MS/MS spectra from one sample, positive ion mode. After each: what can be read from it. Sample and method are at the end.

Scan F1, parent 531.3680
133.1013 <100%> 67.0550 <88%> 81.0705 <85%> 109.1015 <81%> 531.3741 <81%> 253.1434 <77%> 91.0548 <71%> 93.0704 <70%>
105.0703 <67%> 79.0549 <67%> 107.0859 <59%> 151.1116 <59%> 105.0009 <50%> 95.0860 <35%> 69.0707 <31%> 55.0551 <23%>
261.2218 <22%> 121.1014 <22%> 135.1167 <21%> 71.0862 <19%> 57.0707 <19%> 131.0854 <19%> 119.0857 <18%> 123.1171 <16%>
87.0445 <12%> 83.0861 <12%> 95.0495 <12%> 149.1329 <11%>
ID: Low-mass fragments fit 151.1116 C10H15O+, 149.1329 C11H17+, 135.1167 C10H15+, 133.1013 C10H13+, 131.0854 C10H11+, 123.1171 C9H15+, 121.1014 C9H13+, 119.0857 C9H11+, 109.1015 C8H13+, 107.0859 C8H11+, 105.0703 C8H9+, 95.0860 C7H11+, 95.0495 C6H7O+, 93.0704 C7H9+, 91.0548 C7H7+, 87.0445 C4H7O2+, 83.0861 C6H11+, 81.0705 C6H9+, 71.0862 C5H11+. CE 27.5.

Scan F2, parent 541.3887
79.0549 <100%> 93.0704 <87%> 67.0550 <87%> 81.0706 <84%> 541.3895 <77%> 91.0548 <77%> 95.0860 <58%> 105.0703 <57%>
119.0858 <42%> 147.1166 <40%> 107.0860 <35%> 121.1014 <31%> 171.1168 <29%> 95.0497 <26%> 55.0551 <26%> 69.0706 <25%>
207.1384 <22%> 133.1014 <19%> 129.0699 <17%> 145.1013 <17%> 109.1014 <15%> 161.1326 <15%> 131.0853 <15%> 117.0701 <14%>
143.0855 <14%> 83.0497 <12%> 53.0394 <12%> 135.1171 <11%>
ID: Tentative composition C34H53O5+. CE 27.5.
Peaks:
m/z 541.3895 C34H53O5+ (precursor)
m/z 207.1384 C13H19O2+
m/z 171.1168 C13H15+
m/z 161.1326 C12H17+
m/z 147.1166 C11H15+
m/z 145.1013 C11H13+
m/z 143.0855 C11H11+
m/z 135.1171 C10H15+
m/z 133.1014 C10H13+
m/z 131.0853 C10H11+
m/z 129.0699 C10H9+
m/z 121.1014 C9H13+
m/z 119.0858 C9H11+
m/z 117.0701 C9H9+
m/z 109.1014 C8H13+
m/z 107.0860 C8H11+
m/z 105.0703 C8H9+
m/z 95.0860 C7H11+
m/z 95.0497 C6H7O+
m/z 93.0704 C7H9+
m/z 91.0548 C7H7+
m/z 83.0497 C5H7O+
m/z 81.0706 C6H9+
m/z 79.0549 C6H7+
m/z 69.0706 C5H9+
m/z 67.0550 C5H7+
m/z 55.0551 C4H7+
m/z 53.0394 C4H5+

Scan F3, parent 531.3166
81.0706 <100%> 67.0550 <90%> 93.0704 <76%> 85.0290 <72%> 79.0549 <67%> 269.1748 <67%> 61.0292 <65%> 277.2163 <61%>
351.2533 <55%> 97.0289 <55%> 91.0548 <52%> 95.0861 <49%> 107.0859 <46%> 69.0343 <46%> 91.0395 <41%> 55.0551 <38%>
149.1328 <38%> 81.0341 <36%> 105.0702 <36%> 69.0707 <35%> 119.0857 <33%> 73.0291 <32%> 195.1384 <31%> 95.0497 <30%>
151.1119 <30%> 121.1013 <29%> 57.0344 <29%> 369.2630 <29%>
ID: A weak lead: MGMG 18:3;O, C27H46O10, [M+H]+. CE 27.5.
Peaks:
m/z 351.2533 C21H35O4+
m/z 277.2163 C18H29O2+
m/z 269.1748 C15H25O4+
m/z 195.1384 C12H19O2+
m/z 151.1119 C10H15O+
m/z 149.1328 C11H17+
m/z 121.1013 C9H13+
m/z 119.0857 C9H11+
m/z 107.0859 C8H11+
m/z 105.0702 C8H9+
m/z 97.0289 C5H5O2+
m/z 95.0861 C7H11+
m/z 95.0497 C6H7O+
m/z 93.0704 C7H9+
m/z 91.0548 C7H7+
m/z 91.0395 C3H7O3+
m/z 85.0290 C4H5O2+
m/z 81.0706 C6H9+
m/z 81.0341 C5H5O+
m/z 79.0549 C6H7+
m/z 73.0291 C3H5O2+
m/z 69.0707 C5H9+
m/z 69.0343 C4H5O+
m/z 67.0550 C5H7+
m/z 61.0292 C2H5O2+
m/z 57.0344 C3H5O+
m/z 55.0551 C4H7+

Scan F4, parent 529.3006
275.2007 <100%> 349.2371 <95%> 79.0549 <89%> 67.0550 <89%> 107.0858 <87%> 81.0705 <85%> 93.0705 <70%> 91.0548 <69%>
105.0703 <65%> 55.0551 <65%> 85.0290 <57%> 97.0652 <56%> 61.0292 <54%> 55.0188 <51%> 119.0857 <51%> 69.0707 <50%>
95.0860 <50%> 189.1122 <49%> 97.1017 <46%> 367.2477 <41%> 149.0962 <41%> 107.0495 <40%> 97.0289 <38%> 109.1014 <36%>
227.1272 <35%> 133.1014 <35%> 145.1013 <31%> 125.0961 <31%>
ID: Ion C27H45O10+, likely [M+H]+ of C27H44O10; structure open. CE 27.5.
Peaks:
m/z 367.2477 C21H35O5+
m/z 349.2371 C21H33O4+
m/z 275.2007 C18H27O2+
m/z 189.1122 C9H17O4+
m/z 149.0962 C10H13O+
m/z 145.1013 C11H13+
m/z 133.1014 C10H13+
m/z 125.0961 C8H13O+
m/z 119.0857 C9H11+
m/z 109.1014 C8H13+
m/z 107.0858 C8H11+
m/z 107.0495 C7H7O+
m/z 105.0703 C8H9+
m/z 97.1017 C7H13+
m/z 97.0652 C6H9O+
m/z 97.0289 C5H5O2+
m/z 95.0860 C7H11+
m/z 93.0705 C7H9+
m/z 91.0548 C7H7+
m/z 85.0290 C4H5O2+
m/z 81.0705 C6H9+
m/z 79.0549 C6H7+
m/z 69.0707 C5H9+
m/z 67.0550 C5H7+
m/z 61.0292 C2H5O2+
m/z 55.0551 C4H7+
m/z 55.0188 C3H3O+

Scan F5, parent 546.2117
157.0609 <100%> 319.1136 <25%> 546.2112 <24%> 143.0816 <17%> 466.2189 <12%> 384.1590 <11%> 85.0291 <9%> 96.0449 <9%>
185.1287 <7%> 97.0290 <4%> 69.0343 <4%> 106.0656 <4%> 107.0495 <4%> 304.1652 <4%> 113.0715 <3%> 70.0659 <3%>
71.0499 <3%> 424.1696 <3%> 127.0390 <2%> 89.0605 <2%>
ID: Mass differences fit C6H10O5 to 384.1590. Low-mass fragments fit 157.0609 C6H9N2O3+, 143.0816 C6H11N2O2+, 96.0449 C5H6NO+. CE 27.5.

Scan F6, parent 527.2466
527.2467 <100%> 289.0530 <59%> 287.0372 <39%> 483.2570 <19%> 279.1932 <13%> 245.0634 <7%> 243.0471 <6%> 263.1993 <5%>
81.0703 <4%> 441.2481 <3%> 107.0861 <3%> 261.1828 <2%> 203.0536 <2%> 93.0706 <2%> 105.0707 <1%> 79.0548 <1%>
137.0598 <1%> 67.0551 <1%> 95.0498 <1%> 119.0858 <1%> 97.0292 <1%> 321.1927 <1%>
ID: Ion C24H40NaO11+, likely [M+Na]+ of C24H40O11; structure open. CE 27.5.
Peaks:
m/z 527.2467 C24H40NaO11+ (precursor)
m/z 483.2570 C23H40NaO9+
m/z 289.0530 C9H14NaO9+
m/z 287.0372 C9H12NaO9+
m/z 279.1932 C15H28NaO3+
m/z 263.1993 C15H28NaO2+
m/z 261.1828 C15H26NaO2+
m/z 245.0634 C8H14NaO7+
m/z 243.0471 C8H12NaO7+
m/z 107.0861 C8H11+
m/z 81.0703 C6H9+

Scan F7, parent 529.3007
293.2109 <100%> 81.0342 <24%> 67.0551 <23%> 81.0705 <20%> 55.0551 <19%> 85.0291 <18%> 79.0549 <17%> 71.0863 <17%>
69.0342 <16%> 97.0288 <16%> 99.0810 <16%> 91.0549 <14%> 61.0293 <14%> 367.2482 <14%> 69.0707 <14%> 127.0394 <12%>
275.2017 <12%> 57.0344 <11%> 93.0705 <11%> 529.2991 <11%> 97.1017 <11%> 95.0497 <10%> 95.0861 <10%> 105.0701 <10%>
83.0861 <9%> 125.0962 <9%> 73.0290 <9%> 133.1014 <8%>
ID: Tentative composition C27H45O10+. CE 27.5.
Peaks:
m/z 529.2991 C27H45O10+ (precursor)
m/z 367.2482 C21H35O5+
m/z 293.2109 C18H29O3+
m/z 275.2017 C18H27O2+
m/z 133.1014 C10H13+
m/z 127.0394 C6H7O3+
m/z 125.0962 C8H13O+
m/z 105.0701 C8H9+
m/z 99.0810 C6H11O+
m/z 97.1017 C7H13+
m/z 97.0288 C5H5O2+
m/z 95.0861 C7H11+
m/z 95.0497 C6H7O+
m/z 93.0705 C7H9+
m/z 91.0549 C7H7+
m/z 85.0291 C4H5O2+
m/z 83.0861 C6H11+
m/z 81.0705 C6H9+
m/z 81.0342 C5H5O+
m/z 79.0549 C6H7+
m/z 73.0290 C3H5O2+
m/z 71.0863 C5H11+
m/z 69.0707 C5H9+
m/z 69.0342 C4H5O+
m/z 67.0551 C5H7+
m/z 61.0293 C2H5O2+
m/z 57.0344 C3H5O+
m/z 55.0551 C4H7+

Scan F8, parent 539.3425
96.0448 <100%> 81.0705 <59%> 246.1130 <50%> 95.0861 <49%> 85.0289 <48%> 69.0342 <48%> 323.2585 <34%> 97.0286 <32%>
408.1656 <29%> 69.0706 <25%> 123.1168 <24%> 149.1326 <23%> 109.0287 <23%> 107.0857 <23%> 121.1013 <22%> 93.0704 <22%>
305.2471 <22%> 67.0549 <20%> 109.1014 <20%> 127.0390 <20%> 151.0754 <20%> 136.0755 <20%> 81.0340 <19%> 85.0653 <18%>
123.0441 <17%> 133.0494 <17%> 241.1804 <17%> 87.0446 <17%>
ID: Low-mass fragments fit 149.1326 C11H17+, 136.0755 C8H10NO+, 127.0390 C6H7O3+, 123.1168 C9H15+, 123.0441 C7H7O2+, 121.1013 C9H13+, 109.1014 C8H13+, 109.0287 C6H5O2+, 107.0857 C8H11+, 97.0286 C5H5O2+, 96.0448 C5H6NO+, 95.0861 C7H11+, 93.0704 C7H9+, 87.0446 C4H7O2+, 85.0653 C5H9O+, 85.0289 C4H5O2+, 81.0705 C6H9+, 81.0340 C5H5O+. CE 27.5.

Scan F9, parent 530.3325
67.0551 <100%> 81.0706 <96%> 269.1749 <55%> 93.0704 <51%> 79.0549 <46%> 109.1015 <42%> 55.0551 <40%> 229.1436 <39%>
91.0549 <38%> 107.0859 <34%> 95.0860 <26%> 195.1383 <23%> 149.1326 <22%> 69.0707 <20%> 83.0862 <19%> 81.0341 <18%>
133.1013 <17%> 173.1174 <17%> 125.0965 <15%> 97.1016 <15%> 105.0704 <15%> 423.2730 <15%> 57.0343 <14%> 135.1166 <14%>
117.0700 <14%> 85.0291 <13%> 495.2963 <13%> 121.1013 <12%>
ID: Ion C27H48NO9+, likely [M+NH4]+ of C27H44O9; structure open. CE 27.5.
Peaks:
m/z 495.2963 C27H43O8+
m/z 269.1749 C15H25O4+
m/z 229.1436 C12H21O4+
m/z 195.1383 C12H19O2+
m/z 173.1174 C9H17O3+
m/z 149.1326 C11H17+
m/z 135.1166 C10H15+
m/z 133.1013 C10H13+
m/z 125.0965 C8H13O+
m/z 121.1013 C9H13+
m/z 117.0700 C9H9+
m/z 109.1015 C8H13+
m/z 107.0859 C8H11+
m/z 105.0704 C8H9+
m/z 97.1016 C7H13+
m/z 95.0860 C7H11+
m/z 93.0704 C7H9+
m/z 91.0549 C7H7+
m/z 85.0291 C4H5O2+
m/z 83.0862 C6H11+
m/z 81.0706 C6H9+
m/z 81.0341 C5H5O+
m/z 79.0549 C6H7+
m/z 69.0707 C5H9+
m/z 67.0551 C5H7+
m/z 57.0343 C3H5O+
m/z 55.0551 C4H7+

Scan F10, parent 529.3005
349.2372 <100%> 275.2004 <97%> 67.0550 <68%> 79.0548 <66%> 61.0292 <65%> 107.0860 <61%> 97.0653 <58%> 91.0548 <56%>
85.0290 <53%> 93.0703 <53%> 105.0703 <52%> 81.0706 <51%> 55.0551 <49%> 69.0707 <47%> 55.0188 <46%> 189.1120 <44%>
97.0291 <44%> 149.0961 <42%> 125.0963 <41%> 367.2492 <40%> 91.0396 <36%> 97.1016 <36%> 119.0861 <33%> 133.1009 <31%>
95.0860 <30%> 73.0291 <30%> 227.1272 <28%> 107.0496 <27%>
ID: Ion C27H45O10+, likely [M+H]+ of C27H44O10; structure open. CE 27.5.
Peaks:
m/z 367.2492 C21H35O5+
m/z 349.2372 C21H33O4+
m/z 275.2004 C18H27O2+
m/z 189.1120 C9H17O4+
m/z 149.0961 C10H13O+
m/z 133.1009 C10H13+
m/z 125.0963 C8H13O+
m/z 119.0861 C9H11+
m/z 107.0860 C8H11+
m/z 107.0496 C7H7O+
m/z 105.0703 C8H9+
m/z 97.1016 C7H13+
m/z 97.0653 C6H9O+
m/z 97.0291 C5H5O2+
m/z 95.0860 C7H11+
m/z 93.0703 C7H9+
m/z 91.0548 C7H7+
m/z 91.0396 C3H7O3+
m/z 85.0290 C4H5O2+
m/z 81.0706 C6H9+
m/z 79.0548 C6H7+
m/z 73.0291 C3H5O2+
m/z 69.0707 C5H9+
m/z 67.0550 C5H7+
m/z 61.0292 C2H5O2+
m/z 55.0551 C4H7+
m/z 55.0188 C3H3O+

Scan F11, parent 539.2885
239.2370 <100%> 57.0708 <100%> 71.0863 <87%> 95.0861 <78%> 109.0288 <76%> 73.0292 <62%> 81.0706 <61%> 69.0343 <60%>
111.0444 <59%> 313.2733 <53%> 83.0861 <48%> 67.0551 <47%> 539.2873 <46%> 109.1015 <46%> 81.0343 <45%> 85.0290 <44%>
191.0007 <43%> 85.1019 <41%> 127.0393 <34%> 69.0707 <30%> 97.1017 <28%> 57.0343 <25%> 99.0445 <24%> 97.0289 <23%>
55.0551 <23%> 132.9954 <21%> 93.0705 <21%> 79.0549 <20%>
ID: Low-mass fragments fit 127.0393 C6H7O3+, 111.0444 C6H7O2+, 109.1015 C8H13+, 109.0288 C6H5O2+, 99.0445 C5H7O2+, 97.1017 C7H13+, 97.0289 C5H5O2+, 95.0861 C7H11+, 93.0705 C7H9+, 85.0290 C4H5O2+, 83.0861 C6H11+. CE 27.5.

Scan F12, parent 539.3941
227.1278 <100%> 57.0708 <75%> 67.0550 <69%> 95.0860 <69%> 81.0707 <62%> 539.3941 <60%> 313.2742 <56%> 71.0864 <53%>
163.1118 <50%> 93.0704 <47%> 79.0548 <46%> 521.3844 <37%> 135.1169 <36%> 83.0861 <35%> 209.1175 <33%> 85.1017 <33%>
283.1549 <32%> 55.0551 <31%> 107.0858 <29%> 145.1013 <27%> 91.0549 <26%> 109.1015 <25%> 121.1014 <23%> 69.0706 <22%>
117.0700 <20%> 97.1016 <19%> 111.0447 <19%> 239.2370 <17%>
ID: Tentative composition C31H55O7+. CE 27.5.
Peaks:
m/z 539.3941 C31H55O7+ (precursor)
m/z 521.3844 C31H53O6+
m/z 313.2742 C19H37O3+
m/z 283.1549 C15H23O5+
m/z 239.2370 C16H31O+
m/z 227.1278 C12H19O4+
m/z 209.1175 C12H17O3+
m/z 163.1118 C11H15O+
m/z 145.1013 C11H13+
m/z 135.1169 C10H15+
m/z 121.1014 C9H13+
m/z 117.0700 C9H9+
m/z 111.0447 C6H7O2+
m/z 109.1015 C8H13+
m/z 107.0858 C8H11+
m/z 97.1016 C7H13+
m/z 95.0860 C7H11+
m/z 93.0704 C7H9+
m/z 91.0549 C7H7+
m/z 85.1017 C6H13+
m/z 83.0861 C6H11+
m/z 81.0707 C6H9+
m/z 79.0548 C6H7+
m/z 71.0864 C5H11+
m/z 69.0706 C5H9+
m/z 67.0550 C5H7+
m/z 57.0708 C4H9+
m/z 55.0551 C4H7+

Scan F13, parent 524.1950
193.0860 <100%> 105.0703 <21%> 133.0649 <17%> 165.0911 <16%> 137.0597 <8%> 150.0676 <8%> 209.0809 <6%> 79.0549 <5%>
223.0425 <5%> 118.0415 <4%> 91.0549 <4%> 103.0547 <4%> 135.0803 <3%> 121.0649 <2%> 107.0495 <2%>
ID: Tentative composition C25H34NO9S+. CE 27.5.
Peaks:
m/z 223.0425 C11H11O3S+
m/z 209.0809 C11H13O4+
m/z 193.0860 C11H13O3+
m/z 165.0911 C10H13O2+
m/z 137.0597 C8H9O2+
m/z 133.0649 C9H9O+
m/z 105.0703 C8H9+
m/z 103.0547 C8H7+
m/z 91.0549 C7H7+
m/z 79.0549 C6H7+

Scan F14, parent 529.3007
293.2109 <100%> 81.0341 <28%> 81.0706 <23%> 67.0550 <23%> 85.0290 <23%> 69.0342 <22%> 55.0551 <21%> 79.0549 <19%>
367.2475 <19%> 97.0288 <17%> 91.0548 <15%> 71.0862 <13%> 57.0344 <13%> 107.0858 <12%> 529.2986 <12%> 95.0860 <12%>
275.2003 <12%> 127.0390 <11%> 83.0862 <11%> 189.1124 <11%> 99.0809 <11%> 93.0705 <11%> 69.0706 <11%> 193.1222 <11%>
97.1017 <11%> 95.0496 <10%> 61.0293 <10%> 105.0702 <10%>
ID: Tentative composition C27H45O10+. CE 27.5.
Peaks:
m/z 529.2986 C27H45O10+ (precursor)
m/z 293.2109 C18H29O3+
m/z 275.2003 C18H27O2+
m/z 193.1222 C12H17O2+
m/z 189.1124 C9H17O4+
m/z 127.0390 C6H7O3+
m/z 107.0858 C8H11+
m/z 105.0702 C8H9+
m/z 99.0809 C6H11O+
m/z 97.1017 C7H13+
m/z 97.0288 C5H5O2+
m/z 95.0860 C7H11+
m/z 95.0496 C6H7O+
m/z 93.0705 C7H9+
m/z 91.0548 C7H7+
m/z 85.0290 C4H5O2+
m/z 83.0862 C6H11+
m/z 81.0706 C6H9+
m/z 81.0341 C5H5O+
m/z 79.0549 C6H7+
m/z 71.0862 C5H11+
m/z 69.0706 C5H9+
m/z 69.0342 C4H5O+
m/z 67.0550 C5H7+
m/z 61.0293 C2H5O2+
m/z 57.0344 C3H5O+
m/z 55.0551 C4H7+

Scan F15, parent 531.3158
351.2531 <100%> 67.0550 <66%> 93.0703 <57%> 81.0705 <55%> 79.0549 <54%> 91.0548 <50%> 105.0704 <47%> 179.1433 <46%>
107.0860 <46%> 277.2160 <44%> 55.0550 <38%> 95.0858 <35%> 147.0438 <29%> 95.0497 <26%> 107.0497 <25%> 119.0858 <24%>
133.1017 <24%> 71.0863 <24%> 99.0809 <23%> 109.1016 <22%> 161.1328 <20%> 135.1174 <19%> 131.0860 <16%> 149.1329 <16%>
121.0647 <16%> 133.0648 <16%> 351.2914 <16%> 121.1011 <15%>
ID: A weak lead: MGMG 18:3;O, C27H46O10, [M+H]+. CE 27.5.
Peaks:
m/z 351.2531 C21H35O4+
m/z 277.2160 C18H29O2+
m/z 179.1433 C12H19O+
m/z 161.1328 C12H17+
m/z 149.1329 C11H17+
m/z 147.0438 C9H7O2+
m/z 135.1174 C10H15+
m/z 133.1017 C10H13+
m/z 133.0648 C9H9O+
m/z 131.0860 C10H11+
m/z 121.1011 C9H13+
m/z 121.0647 C8H9O+
m/z 119.0858 C9H11+
m/z 109.1016 C8H13+
m/z 107.0860 C8H11+
m/z 107.0497 C7H7O+
m/z 105.0704 C8H9+
m/z 99.0809 C6H11O+
m/z 95.0858 C7H11+
m/z 95.0497 C6H7O+
m/z 93.0703 C7H9+
m/z 91.0548 C7H7+
m/z 81.0705 C6H9+
m/z 79.0549 C6H7+
m/z 71.0863 C5H11+
m/z 67.0550 C5H7+
m/z 55.0550 C4H7+

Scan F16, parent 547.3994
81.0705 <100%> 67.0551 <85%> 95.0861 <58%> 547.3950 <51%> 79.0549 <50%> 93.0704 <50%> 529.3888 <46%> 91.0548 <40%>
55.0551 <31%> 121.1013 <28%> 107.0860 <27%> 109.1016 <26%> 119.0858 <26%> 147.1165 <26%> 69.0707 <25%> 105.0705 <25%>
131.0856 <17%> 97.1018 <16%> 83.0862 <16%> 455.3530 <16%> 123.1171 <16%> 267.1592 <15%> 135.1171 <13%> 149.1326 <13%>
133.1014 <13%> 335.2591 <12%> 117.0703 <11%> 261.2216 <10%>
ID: Low-mass fragments fit 149.1326 C11H17+, 135.1171 C10H15+, 133.1014 C10H13+, 131.0856 C10H11+, 123.1171 C9H15+, 121.1013 C9H13+, 119.0858 C9H11+, 117.0703 C9H9+, 109.1016 C8H13+, 107.0860 C8H11+, 105.0705 C8H9+, 97.1018 C7H13+, 95.0861 C7H11+, 93.0704 C7H9+, 91.0548 C7H7+, 83.0862 C6H11+, 81.0705 C6H9+. CE 27.5.

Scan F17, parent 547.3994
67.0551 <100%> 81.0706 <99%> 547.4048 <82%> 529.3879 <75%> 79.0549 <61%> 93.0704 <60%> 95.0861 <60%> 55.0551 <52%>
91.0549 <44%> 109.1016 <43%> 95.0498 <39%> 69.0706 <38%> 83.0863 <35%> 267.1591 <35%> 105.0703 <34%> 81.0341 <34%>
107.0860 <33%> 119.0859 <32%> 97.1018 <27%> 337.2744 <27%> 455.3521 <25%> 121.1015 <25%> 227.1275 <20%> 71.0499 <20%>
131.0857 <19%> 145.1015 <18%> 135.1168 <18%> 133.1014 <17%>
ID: Low-mass fragments fit 145.1015 C11H13+, 135.1168 C10H15+, 133.1014 C10H13+, 131.0857 C10H11+, 121.1015 C9H13+, 119.0859 C9H11+, 109.1016 C8H13+, 107.0860 C8H11+, 105.0703 C8H9+, 97.1018 C7H13+, 95.0861 C7H11+, 95.0498 C6H7O+, 93.0704 C7H9+, 91.0549 C7H7+, 81.0341 C5H5O+. CE 27.5.

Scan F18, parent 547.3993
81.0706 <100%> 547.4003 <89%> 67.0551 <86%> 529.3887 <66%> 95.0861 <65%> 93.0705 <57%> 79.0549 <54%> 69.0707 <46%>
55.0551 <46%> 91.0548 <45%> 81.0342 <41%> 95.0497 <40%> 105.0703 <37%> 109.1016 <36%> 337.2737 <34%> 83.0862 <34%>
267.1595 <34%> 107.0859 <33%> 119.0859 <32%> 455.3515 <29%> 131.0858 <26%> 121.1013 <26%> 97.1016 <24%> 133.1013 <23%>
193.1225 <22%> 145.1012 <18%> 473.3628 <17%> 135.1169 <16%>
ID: Tentative composition C33H55O6+. CE 27.5.
Peaks:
m/z 547.4003 C33H55O6+ (precursor)
m/z 529.3887 C33H53O5+
m/z 473.3628 C30H49O4+
m/z 337.2737 C21H37O3+
m/z 267.1595 C15H23O4+
m/z 193.1225 C12H17O2+
m/z 145.1012 C11H13+
m/z 135.1169 C10H15+
m/z 133.1013 C10H13+
m/z 131.0858 C10H11+
m/z 121.1013 C9H13+
m/z 119.0859 C9H11+
m/z 109.1016 C8H13+
m/z 107.0859 C8H11+
m/z 105.0703 C8H9+
m/z 97.1016 C7H13+
m/z 95.0861 C7H11+
m/z 95.0497 C6H7O+
m/z 93.0705 C7H9+
m/z 91.0548 C7H7+
m/z 83.0862 C6H11+
m/z 81.0706 C6H9+
m/z 81.0342 C5H5O+
m/z 79.0549 C6H7+
m/z 69.0707 C5H9+
m/z 67.0551 C5H7+
m/z 55.0551 C4H7+

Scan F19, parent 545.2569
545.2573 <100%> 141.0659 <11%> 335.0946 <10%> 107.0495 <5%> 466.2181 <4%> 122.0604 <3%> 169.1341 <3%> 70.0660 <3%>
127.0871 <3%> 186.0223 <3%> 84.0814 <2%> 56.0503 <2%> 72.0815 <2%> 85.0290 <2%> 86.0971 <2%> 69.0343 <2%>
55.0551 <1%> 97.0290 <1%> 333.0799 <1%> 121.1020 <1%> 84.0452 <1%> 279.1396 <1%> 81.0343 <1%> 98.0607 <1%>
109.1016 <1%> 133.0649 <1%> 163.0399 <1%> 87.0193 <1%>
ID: Low-mass fragments fit 169.1341 C9H17N2O+, 141.0659 C6H9N2O2+, 127.0871 C6H11N2O+, 122.0604 C7H8NO+, 109.1016 C8H13+, 107.0495 C7H7O+, 98.0607 C5H8NO+, 97.0290 C5H5O2+, 86.0971 C5H12N+, 85.0290 C4H5O2+, 84.0814 C5H10N+. CE 27.5.

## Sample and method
Study organism: Artocarpus heterophyllus
MS platform: Q Exactive
Title: Reference metabolome of Artocarpus heterophyllus, several tissues, redundant spectra removed
